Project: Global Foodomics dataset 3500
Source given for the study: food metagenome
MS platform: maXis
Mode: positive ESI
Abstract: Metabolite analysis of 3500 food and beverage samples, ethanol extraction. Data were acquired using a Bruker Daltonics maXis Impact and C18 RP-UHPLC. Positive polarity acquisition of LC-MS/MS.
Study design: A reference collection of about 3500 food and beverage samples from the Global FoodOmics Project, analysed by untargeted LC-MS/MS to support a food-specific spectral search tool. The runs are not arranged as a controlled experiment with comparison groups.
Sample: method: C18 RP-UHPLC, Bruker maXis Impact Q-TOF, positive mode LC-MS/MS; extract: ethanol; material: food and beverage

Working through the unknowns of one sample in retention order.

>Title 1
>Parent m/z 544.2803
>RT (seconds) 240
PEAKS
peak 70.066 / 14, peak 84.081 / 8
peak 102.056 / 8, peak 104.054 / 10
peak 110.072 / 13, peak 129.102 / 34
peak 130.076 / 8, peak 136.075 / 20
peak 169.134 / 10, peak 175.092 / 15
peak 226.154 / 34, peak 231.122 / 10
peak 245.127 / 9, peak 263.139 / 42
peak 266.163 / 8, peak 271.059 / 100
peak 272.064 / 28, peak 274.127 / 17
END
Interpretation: Small ions: 136.075 C8H10NO+, 129.102 C6H13N2O+, 110.072 C5H8N3+, 84.081 C5H10N+. Possible markers: 136.075 (tyrosine immonium).

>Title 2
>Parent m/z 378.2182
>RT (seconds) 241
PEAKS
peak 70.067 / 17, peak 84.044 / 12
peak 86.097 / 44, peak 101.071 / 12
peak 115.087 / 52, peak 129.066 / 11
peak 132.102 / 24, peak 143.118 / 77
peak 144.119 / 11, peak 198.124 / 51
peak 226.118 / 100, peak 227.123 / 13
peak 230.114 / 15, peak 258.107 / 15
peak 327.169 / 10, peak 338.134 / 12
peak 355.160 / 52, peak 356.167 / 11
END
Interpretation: Small ions: 143.118 C7H15N2O+, 132.102 C6H14NO2+, 129.066 C5H9N2O2+, 115.087 C5H11N2O+, 101.071 C4H9N2O+, 84.044 C4H6NO+.

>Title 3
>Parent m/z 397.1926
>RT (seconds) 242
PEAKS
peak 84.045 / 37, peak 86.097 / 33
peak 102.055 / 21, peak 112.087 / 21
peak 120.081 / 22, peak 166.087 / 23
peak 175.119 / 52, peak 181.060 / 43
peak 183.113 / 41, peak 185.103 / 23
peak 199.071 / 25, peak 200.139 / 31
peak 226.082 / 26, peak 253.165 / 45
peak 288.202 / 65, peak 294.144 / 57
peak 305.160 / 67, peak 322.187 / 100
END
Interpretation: Small ions: 166.087 C9H12NO2+, 120.081 C8H10N+, 102.055 C4H8NO2+, 84.045 C4H6NO+. Possible markers: 120.081 (phenylalanine immonium), 84.045 (glutamate or glutamine fragment).

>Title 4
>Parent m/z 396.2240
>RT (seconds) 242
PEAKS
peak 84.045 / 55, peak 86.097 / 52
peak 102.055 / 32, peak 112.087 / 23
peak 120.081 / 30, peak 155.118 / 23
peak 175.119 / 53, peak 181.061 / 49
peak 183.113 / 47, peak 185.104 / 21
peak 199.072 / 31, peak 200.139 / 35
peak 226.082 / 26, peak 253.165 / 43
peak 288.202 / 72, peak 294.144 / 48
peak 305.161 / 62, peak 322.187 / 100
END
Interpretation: Candidate ion formulas, none certain: C18H30N5O5+ 0.20. Precursor loses C3H9NO2 to 305.161. Small ions: 155.118 C8H15N2O+, 120.081 C8H10N+, 112.087 C5H10N3+, 102.055 C4H8NO2+. Possible markers: 120.081 (phenylalanine immonium).

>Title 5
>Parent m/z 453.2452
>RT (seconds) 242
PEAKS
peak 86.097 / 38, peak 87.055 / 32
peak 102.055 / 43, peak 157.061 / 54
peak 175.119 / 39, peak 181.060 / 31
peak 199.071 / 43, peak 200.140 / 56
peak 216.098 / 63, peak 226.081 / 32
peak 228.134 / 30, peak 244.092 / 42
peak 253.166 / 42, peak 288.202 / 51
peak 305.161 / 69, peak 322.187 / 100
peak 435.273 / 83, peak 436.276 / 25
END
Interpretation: Small ions: 157.061 C6H9N2O3+, 102.055 C4H8NO2+, 87.055 C3H7N2O+, 86.097 C5H12N+. Possible markers: 86.097 (leucine or isoleucine immonium).

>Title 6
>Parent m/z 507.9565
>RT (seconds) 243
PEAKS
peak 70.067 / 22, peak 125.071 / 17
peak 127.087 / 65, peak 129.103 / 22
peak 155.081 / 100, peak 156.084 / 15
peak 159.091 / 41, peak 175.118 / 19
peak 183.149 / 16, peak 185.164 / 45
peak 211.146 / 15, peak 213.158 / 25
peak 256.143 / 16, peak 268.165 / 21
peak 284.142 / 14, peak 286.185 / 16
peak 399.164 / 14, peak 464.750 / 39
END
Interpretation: Small ions: 155.081 C7H11N2O2+, 129.103 C6H13N2O+, 127.087 C6H11N2O+, 125.071 C6H9N2O+.

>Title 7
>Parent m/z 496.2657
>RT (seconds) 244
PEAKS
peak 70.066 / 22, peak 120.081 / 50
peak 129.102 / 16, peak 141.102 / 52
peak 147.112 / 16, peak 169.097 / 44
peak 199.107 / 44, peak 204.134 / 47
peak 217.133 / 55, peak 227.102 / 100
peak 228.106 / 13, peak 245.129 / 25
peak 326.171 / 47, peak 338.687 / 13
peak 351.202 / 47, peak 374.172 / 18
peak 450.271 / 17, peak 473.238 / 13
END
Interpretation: Small ions: 169.097 C8H13N2O2+, 129.102 C6H13N2O+, 120.081 C8H10N+. Possible markers: 120.081 (phenylalanine immonium).

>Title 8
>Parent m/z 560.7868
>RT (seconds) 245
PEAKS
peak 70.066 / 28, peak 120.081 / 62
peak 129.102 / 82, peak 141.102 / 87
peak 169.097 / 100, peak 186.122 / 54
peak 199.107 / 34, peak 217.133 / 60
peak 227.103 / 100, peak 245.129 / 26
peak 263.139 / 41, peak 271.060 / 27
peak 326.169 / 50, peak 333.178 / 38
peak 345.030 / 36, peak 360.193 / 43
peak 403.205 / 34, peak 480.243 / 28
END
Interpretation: Small ions: 141.102 C7H13N2O+, 129.102 C6H13N2O+, 120.081 C8H10N+. Possible markers: 120.081 (phenylalanine immonium).

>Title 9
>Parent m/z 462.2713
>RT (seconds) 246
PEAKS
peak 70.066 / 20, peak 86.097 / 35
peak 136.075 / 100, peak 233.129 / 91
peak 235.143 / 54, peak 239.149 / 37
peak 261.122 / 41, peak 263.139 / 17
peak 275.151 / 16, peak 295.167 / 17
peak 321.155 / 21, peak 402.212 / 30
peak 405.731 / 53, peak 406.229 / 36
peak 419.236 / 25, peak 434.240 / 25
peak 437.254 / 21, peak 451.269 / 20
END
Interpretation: Precursor loses C2H4 to 434.240. Small ions: 136.075 C8H10NO+. Possible markers: 136.075 (tyrosine immonium).

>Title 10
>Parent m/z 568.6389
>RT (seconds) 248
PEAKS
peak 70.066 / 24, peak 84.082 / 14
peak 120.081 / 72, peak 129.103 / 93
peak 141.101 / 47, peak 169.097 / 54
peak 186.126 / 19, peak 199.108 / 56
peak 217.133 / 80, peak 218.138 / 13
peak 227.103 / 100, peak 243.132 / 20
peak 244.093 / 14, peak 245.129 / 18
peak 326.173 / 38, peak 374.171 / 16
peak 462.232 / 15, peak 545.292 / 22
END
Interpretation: Small ions: 129.103 C6H13N2O+, 120.081 C8H10N+. Possible markers: 120.081 (phenylalanine immonium).

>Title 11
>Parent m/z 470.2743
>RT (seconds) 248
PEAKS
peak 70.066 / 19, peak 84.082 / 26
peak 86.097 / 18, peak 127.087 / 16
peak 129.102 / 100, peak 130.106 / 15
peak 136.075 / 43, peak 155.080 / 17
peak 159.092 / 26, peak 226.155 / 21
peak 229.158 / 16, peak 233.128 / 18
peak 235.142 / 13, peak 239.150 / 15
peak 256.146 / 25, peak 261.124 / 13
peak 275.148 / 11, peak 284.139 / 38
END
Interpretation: Small ions: 159.092 C10H11N2+, 129.102 C6H13N2O+, 127.087 C6H11N2O+, 86.097 C5H12N+. Possible markers: 159.092 (tryptophan immonium), 86.097 (leucine or isoleucine immonium).

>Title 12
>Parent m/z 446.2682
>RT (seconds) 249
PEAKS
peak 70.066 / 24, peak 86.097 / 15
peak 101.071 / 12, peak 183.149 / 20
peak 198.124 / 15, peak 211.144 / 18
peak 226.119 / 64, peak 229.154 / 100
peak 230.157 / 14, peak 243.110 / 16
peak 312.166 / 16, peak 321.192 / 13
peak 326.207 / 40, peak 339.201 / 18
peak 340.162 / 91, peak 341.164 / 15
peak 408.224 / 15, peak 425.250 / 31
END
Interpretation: Small ions: 101.071 C4H9N2O+.

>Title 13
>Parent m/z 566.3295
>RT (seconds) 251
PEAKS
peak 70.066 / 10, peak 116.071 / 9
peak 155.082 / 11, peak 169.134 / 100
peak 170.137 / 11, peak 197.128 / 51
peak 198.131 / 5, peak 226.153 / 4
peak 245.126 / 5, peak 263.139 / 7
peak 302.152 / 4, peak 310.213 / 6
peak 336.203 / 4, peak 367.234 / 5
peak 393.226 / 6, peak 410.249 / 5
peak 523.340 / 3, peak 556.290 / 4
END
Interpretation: Best ion formula, uncertain: C26H44N7O7+. The call may need more than this one scan.
Peaks:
  367.234: C18H31N4O4+ (loss of C8H13N3O3)
  336.203: C16H26N5O3+
  310.213: C16H28N3O3+
  263.139: C14H19N2O3+
  197.128: C10H17N2O2+
  169.134: C9H17N2O+
  155.082: C7H11N2O2+
  116.071: C5H10NO2+
  70.066: C4H8N+

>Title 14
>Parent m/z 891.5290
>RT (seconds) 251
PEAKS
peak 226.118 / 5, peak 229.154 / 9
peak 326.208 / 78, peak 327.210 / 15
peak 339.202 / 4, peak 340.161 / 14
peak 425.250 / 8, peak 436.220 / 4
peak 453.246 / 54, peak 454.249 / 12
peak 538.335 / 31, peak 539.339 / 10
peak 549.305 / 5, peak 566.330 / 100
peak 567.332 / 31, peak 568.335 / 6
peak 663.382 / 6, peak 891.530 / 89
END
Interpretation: [M+H]+ of C42H70N10O11; a weak lead is CCC(C)C(NC(=O)C(CC(N)=O)NC(=O)C(CCC(N)=O)NC(=O)C1CCCN1C(=O)C(N)CC(C)C)C(=O)N1CCCC1C(=O)N1CCCC1C(=O)NC(CC(C)C)C(=O)O or something close to it.
Peaks:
  891.530: C42H71N10O11+ (precursor)
  663.382: C31H51N8O8+
  549.305: C30H45O9+
  326.208: C16H28N3O4+
  229.154: C11H21N2O3+
  226.118: C10H16N3O3+
Structure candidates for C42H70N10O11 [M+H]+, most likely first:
  CCC(C)C(NC(=O)C(CC(N)=O)NC(=O)C(CCC(N)=O)NC(=O)C1CCCN1C(=O)C(N)CC(C)C)C(=O)N1CCCC1C(=O)N1CCCC1C(=O)NC(CC(C)C)C(=O)O: 0.13
  none of these: 0.87

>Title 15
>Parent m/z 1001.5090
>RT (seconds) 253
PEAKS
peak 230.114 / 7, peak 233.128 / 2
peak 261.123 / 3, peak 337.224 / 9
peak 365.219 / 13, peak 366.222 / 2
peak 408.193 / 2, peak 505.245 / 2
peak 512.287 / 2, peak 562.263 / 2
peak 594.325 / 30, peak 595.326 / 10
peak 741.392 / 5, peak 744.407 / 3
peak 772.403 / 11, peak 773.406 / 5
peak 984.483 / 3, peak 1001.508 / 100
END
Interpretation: [M+H]+ of C50H68N10O12; a weak lead is CCC(C)C(NC(=O)C1CCCN1C(=O)CNC(=O)C1CCCN1C(=O)C(Cc1ccccc1)NC(=O)C1CCCN1C(=O)C(N)Cc1ccc(O)cc1)C(=O)N1CCCC1C(=O)NC(CC(N)=O)C(=O)O or something close to it. Class: Carboxylic acids and derivatives.
Peaks:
  1001.508: C50H69N10O12+ (precursor)
  984.483: C50H66N9O12+ (loss of NH3)
  365.219: C18H29N4O4+
  337.224: C17H29N4O3+
  261.123: C14H17N2O3+
  233.128: C13H17N2O2+
  230.114: C9H16N3O4+
Structure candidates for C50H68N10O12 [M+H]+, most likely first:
  CCC(C)C(NC(=O)C1CCCN1C(=O)CNC(=O)C1CCCN1C(=O)C(Cc1ccccc1)NC(=O)C1CCCN1C(=O)C(N)Cc1ccc(O)cc1)C(=O)N1CCCC1C(=O)NC(CC(N)=O)C(=O)O: 0.38
  none of these: 0.62
